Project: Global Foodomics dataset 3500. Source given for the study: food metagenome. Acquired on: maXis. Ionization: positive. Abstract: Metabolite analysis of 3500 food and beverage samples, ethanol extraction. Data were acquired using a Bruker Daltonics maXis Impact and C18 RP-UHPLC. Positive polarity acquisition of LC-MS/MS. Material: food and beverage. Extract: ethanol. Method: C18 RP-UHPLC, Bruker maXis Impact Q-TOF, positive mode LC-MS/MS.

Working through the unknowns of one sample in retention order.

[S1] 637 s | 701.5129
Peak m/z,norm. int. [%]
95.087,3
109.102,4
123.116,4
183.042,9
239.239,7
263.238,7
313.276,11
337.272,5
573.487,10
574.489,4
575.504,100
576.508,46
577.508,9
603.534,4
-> Composition C39H74O8P+; not identified further.

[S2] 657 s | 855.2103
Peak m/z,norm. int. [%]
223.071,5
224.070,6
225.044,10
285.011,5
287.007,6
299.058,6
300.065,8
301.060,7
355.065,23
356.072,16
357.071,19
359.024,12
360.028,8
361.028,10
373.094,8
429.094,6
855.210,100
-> Reads as siloxane background ion. Confidence 0.95.

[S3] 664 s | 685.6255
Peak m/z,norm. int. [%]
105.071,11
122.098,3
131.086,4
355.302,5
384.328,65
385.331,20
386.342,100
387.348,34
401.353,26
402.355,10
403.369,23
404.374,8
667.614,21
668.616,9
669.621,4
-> Tentative composition C44H81N2O3+. Confidence 0.59.
Assigned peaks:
m/z 403.369 C26H47N2O+
m/z 386.342 C26H44NO+
m/z 384.328 C26H42NO+
m/z 355.302 C25H39O+
m/z 131.086 C10H11+
m/z 105.071 C8H9+
Ranked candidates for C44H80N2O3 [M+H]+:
CCCCCCCCCCCCCCCCCC(=O)NCc1cccc(CNC(=O)CCCCCCCCCCC(O)CCCCCC)c1 26%
not listed 74%

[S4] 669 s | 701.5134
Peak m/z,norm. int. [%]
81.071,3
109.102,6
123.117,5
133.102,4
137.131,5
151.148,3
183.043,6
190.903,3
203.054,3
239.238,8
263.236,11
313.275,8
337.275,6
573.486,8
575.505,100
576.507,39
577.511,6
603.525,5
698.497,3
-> [M+H]+ of C39H73O8P; a weak lead is 1-palmitoyl-2-linoleoyl-glycero-3-phosphoethanol, CCCCCC=CCC=CCCCCCCCC(=O)OC(COC(=O)CCCCCCCCCCCCCCC)COP(=O)(O)OCC or something close to it. Class: Glycerophospholipids. Confidence 0.55.
Assigned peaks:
m/z 575.505 C37H67O4+
m/z 337.275 C21H37O3+
m/z 313.275 C19H37O3+
m/z 239.238 C16H31O+
m/z 183.043 C5H12O5P+
m/z 133.102 C10H13+
m/z 123.117 C9H15+
m/z 109.102 C8H13+
Ranked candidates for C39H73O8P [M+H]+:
1-palmitoyl-2-linoleoyl-glycero-3-phosphoethanol, CCCCCC=CCC=CCCCCCCCC(=O)OC(COC(=O)CCCCCCCCCCCCCCC)COP(=O)(O)OCC 55%
CCCCCC=CCC=CCCCCCCCC(=O)OCC(COP(=O)(O)OCC)OC(=O)CCCCCCCCCCCCCCC 13%
CCCCCC=CCC=CCCCCCCCC(=O)OC(COC(=O)C(C)CCCCCCCCCCCCC)COP(=O)(O)OCC 3%
not listed 29%

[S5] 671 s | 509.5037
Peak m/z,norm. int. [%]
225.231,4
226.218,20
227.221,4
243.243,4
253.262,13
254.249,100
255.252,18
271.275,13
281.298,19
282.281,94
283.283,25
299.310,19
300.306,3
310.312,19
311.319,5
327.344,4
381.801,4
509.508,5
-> [M+H]+ of C32H64N2O2; a weak lead is N-[2-(tetradecanoylamino)ethyl]hexadecanamide, CCCCCCCCCCCCCCCC(=O)NCCNC(=O)CCCCCCCCCCCCC or something close to it. Class: Fatty Acyls. Confidence 0.50.
Assigned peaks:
m/z 509.508 C32H65N2O2+ precursor
m/z 310.312 C20H40NO+
m/z 282.281 C18H36NO+
m/z 281.298 C18H37N2+
m/z 271.275 C16H35N2O+
m/z 254.249 C16H32NO+
m/z 226.218 C14H28NO+
Ranked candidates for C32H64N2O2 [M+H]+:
N-[2-(tetradecanoylamino)ethyl]hexadecanamide, CCCCCCCCCCCCCCCC(=O)NCCNC(=O)CCCCCCCCCCCCC 50%
not listed 50%

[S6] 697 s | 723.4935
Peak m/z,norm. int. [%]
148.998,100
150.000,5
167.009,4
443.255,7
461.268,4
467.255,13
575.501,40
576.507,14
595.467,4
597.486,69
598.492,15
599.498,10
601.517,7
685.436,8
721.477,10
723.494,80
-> [M+Na]+ of C39H73O8P; a weak lead is CCCCCC=CCC=CCCCCCCCC(=O)OCC(COP(=O)(O)OCC)OC(=O)CCCCCCCCCCCCCCC or something close to it. Class: Glycerophospholipids. Confidence 0.53.
Assigned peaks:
m/z 723.494 C39H73NaO8P+ precursor
m/z 601.517 C37H70NaO4+
m/z 467.255 C23H41NaO6P+
m/z 443.255 C21H41NaO6P+
m/z 167.009 C2H9NaO5P+
m/z 148.998 C2H7NaO4P+
Ranked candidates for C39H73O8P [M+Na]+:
1-palmitoyl-2-linoleoyl-glycero-3-phosphoethanol, CCCCCC=CCC=CCCCCCCCC(=O)OC(COC(=O)CCCCCCCCCCCCCCC)COP(=O)(O)OCC 30%
CCCCCC=CCC=CCCCCCCCC(=O)OCC(COP(=O)(O)OCC)OC(=O)CCCCCCCCCCCCCCC 20%
CCCCCC=CCC=CCCCCCCCC(=O)OC(COC(=O)C(C)CCCCCCCCCCCCC)COP(=O)(O)OCC 4%
not listed 46%

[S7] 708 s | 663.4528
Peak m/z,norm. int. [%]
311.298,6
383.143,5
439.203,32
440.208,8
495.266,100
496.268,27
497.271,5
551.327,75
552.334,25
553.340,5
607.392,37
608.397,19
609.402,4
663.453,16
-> [M+H]+ of C42H63O4P, probably Tris(2,4-di-tert-butylphenyl)phosphate, CC(C)(C)c1ccc(OP(=O)(Oc2ccc(C(C)(C)C)cc2C(C)(C)C)Oc2ccc(C(C)(C)C)cc2C(C)(C)C)c(C(C)(C)C)c1.

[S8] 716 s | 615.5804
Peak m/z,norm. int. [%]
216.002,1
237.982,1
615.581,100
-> Tentative composition C38H76N2NaO2+. This scan alone may not settle the call.

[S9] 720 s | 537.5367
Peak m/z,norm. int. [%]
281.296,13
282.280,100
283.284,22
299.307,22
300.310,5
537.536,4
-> [M+H]+ of C34H68N2O2; a weak lead is N-[2-(hexadecanoylamino)ethyl]hexadecanamide, CCCCCCCCCCCCCCCC(=O)NCCNC(=O)CCCCCCCCCCCCCCC or something close to it. Class: Fatty Acyls. Confidence 0.68.
Assigned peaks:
m/z 537.536 C34H69N2O2+ precursor
m/z 299.307 C18H39N2O+
m/z 282.280 C18H36NO+
m/z 281.296 C18H37N2+
Ranked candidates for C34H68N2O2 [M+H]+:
N-[2-(hexadecanoylamino)ethyl]hexadecanamide, CCCCCCCCCCCCCCCC(=O)NCCNC(=O)CCCCCCCCCCCCCCC 68%
not listed 32%

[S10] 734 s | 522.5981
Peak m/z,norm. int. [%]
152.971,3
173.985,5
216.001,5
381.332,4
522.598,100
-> Tentative composition C36H76N+.

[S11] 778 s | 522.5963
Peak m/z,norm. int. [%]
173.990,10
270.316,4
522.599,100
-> Tentative composition C36H76N+. This scan alone may not settle the call.

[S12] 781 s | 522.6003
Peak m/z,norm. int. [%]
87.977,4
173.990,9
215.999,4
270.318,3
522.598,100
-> Tentative composition C36H76N+. This scan alone may not settle the call.

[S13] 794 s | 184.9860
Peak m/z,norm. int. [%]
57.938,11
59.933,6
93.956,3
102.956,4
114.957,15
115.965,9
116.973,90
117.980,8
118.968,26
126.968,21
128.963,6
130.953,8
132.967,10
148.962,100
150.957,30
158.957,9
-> Reads as inorganic or metal-containing ion. Confidence 0.80.
